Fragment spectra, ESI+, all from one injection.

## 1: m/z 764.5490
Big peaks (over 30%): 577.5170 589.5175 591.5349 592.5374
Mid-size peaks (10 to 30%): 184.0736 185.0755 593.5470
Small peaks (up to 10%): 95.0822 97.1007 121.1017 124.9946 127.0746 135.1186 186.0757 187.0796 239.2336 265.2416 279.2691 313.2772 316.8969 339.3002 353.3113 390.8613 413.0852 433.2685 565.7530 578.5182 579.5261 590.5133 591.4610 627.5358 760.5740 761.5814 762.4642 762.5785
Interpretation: Ion formula probably C41H80O10P+. Retention time: 649 s.

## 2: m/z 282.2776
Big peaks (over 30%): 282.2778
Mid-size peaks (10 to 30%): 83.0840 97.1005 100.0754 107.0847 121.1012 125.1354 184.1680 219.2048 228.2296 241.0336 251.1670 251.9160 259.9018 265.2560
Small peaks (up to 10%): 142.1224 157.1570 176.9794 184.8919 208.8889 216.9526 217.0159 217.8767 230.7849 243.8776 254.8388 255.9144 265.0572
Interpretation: Ion formula C18H36NO+; adduct and structure open. This scan alone may not settle the call. Retention time: 620 s.

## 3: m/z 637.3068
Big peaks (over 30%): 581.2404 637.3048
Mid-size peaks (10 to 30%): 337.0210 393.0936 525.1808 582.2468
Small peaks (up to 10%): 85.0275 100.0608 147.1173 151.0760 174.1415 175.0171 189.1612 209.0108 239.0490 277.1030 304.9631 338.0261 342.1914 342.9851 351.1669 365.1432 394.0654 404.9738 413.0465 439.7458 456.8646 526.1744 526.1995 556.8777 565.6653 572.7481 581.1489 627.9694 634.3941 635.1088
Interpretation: Ion formula probably C23H46N6NaO13+. This scan alone may not settle the call. Confidence 0.70. Retention time: 649 s.

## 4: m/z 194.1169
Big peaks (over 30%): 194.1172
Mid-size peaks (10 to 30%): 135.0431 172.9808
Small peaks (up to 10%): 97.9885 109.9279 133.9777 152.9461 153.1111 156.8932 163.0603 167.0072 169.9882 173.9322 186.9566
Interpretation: Ion formula probably C11H16NO2+. This scan alone may not settle the call. Retention time: 642 s.

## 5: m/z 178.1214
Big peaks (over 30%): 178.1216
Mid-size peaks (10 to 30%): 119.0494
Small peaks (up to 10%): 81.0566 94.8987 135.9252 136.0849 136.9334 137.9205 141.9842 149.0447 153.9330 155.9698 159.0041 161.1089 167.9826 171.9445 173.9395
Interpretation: Ion formula C11H16NO+; adduct and structure open. This scan alone may not settle the call. Retention time: 633 s.

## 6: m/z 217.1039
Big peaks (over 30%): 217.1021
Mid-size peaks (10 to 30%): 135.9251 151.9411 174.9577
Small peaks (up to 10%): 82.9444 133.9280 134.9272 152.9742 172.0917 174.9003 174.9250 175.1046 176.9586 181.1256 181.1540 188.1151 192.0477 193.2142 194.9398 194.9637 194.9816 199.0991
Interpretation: Reads as inorganic or metal-containing ion. This scan alone may not settle the call. Confidence 0.67. Retention time: 652 s.

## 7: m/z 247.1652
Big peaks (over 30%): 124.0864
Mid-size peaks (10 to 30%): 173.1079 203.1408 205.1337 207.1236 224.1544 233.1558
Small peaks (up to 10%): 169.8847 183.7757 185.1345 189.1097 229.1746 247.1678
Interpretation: Ion formula probably C12H19N6+. This scan alone may not settle the call. Confidence 0.89. Retention time: 648 s.

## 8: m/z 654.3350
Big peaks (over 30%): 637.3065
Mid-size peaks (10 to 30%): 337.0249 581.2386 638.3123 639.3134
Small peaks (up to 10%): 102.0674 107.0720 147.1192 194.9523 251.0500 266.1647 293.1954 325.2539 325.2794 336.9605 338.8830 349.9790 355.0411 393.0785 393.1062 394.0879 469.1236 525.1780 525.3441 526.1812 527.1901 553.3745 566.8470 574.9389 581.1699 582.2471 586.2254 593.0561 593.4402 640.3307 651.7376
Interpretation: Ion formula probably C33H54NO8P2+. This spectrum alone may not be enough to confirm it. Confidence 0.57. Retention time: 649 s.
Chance of each structure for C33H50O8P2 [M+NH4]+: CC(C)(C)c1ccc(OP2(=O)OCC3(CO2)COP(=O)(Oc2ccc(C(C)(C)C)cc2C(C)(C)C)OC3)c(C(C)(C)C)c1, p=0.30; other, p=0.70

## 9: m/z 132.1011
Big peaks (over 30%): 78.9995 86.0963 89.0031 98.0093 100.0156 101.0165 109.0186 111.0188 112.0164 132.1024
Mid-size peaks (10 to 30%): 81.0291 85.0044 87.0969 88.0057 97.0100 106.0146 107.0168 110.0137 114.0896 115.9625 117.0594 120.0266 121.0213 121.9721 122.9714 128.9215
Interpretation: Ion formula C6H14NO2+; adduct and structure open. This scan alone may not settle the call. Much of the strong signal is not assigned to this ion. Retention time: 658 s.

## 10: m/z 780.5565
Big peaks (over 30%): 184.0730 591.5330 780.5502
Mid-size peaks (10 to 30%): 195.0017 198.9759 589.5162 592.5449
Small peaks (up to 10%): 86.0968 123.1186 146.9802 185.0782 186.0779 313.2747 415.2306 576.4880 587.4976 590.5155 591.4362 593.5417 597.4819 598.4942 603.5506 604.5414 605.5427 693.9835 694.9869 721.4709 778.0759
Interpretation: Assigned ions: 591.5330 C38H71O4+, 184.0730 C5H15NO4P+. Likely formula C44H78NO8P ([M+H]+, ion C44H79NO8P+). Likely class: Glycerophospholipids. Confidence 0.81. Retention time: 656 s.

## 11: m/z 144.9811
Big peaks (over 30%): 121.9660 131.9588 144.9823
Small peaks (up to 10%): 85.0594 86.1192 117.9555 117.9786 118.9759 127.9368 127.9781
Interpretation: Reads as inorganic or metal-containing ion. Confidence 0.80. Retention time: 640 s.

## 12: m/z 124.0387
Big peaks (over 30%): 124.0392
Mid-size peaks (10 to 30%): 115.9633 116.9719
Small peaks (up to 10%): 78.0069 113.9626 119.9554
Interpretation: Ion formula probably C6H6NO2+. This scan alone may not settle the call. Retention time: 639 s.

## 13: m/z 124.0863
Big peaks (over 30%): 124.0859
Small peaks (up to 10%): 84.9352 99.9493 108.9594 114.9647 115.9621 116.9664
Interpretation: Ion formula C6H10N3+; adduct and structure open. This scan alone may not settle the call. Retention time: 636 s.

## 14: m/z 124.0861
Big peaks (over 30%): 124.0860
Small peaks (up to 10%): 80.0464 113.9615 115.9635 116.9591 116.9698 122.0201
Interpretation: Ion formula C6H10N3+; adduct and structure open. This scan alone may not settle the call. Retention time: 671 s.

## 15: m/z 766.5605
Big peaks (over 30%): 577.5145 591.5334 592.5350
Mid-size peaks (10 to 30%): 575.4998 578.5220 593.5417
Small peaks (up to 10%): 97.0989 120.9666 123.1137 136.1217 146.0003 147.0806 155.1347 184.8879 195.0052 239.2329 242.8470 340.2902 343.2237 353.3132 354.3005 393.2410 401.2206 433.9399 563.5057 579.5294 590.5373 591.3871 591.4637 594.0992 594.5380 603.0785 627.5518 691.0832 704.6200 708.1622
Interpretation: Assigned ions: 591.5334 C38H71O4+, 578.5220 C33H73NO4P+, 577.5145 C37H69O4+, 575.4998 C37H67O4+. Ion formula probably C40H81NO10P+. Confidence 0.74. Retention time: 626 s.

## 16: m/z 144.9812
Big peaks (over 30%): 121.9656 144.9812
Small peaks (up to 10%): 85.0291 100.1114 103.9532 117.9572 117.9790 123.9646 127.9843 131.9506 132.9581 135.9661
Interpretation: Ion formula probably C2H7ClO3P+. This scan alone may not settle the call. Much of the strong signal is not assigned to this ion. Retention time: 671 s.

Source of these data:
Instrument: maXis
Study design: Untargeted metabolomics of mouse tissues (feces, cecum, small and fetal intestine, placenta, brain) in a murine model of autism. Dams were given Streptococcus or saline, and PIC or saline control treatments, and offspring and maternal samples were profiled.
Run type: blank
Project: CalTech murine model autism study
